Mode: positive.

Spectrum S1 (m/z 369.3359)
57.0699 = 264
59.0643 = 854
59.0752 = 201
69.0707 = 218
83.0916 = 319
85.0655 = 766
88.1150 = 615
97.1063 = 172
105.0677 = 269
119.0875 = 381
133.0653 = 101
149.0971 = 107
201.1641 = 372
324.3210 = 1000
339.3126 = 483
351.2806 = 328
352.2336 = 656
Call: Best ion formula, uncertain: C23H45O3+. This ion alone may not settle the call. Retention 4.0 min.

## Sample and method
This injection: run type: pooled QC
Dataset: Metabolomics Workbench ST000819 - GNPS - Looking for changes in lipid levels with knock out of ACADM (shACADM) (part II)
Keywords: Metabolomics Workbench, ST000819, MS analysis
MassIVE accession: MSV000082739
